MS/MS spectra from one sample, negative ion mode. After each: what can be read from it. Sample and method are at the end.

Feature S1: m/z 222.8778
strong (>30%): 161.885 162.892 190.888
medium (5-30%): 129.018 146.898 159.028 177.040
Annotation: Reads as inorganic or metal-containing ion. RT = 2435 s CE 21.5.

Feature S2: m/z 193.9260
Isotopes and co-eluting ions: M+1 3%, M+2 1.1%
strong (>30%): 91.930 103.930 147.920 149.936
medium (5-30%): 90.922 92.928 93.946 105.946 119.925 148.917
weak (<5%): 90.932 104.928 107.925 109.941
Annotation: Reads as inorganic or metal-containing ion. RT = 2435 s CE 21.5.

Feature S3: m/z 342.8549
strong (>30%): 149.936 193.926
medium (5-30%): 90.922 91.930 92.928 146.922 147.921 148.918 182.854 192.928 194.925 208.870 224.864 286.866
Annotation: Reads as inorganic or metal-containing ion. RT = 2436 s CE 21.5.

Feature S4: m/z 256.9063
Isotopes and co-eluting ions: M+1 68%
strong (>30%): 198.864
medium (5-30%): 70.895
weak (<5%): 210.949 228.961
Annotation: Reads as inorganic or metal-containing ion. RT = 2436 s CE 21.5.

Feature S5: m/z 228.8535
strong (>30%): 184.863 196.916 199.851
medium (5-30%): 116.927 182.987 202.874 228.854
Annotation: Reads as inorganic or metal-containing ion. RT = 2436 s CE 21.5.

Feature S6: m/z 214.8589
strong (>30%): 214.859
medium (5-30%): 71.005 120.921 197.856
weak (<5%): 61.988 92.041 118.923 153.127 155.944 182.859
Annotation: Reads as inorganic or metal-containing ion. The spectrum may be mixed. RT = 2436 s CE 21.5.

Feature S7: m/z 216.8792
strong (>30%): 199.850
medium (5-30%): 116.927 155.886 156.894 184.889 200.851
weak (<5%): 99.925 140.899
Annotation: Reads as inorganic or metal-containing ion. The spectrum may be mixed. RT = 2436 s CE 21.5.

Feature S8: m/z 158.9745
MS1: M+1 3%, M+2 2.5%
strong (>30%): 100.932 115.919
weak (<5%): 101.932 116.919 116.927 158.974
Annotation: Reads as inorganic or metal-containing ion. RT = 2437 s CE 21.5.

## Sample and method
Organism or sample type: Solanum lycopersicum
MS platform: Thermo Q Exactive Plus Orbitrap
Treatment: hypoxia (48 h waterlogging)
Method: C30 reversed phase, negative mode
Strain: Moneymaker
Extract: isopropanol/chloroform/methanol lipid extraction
Material: roots
This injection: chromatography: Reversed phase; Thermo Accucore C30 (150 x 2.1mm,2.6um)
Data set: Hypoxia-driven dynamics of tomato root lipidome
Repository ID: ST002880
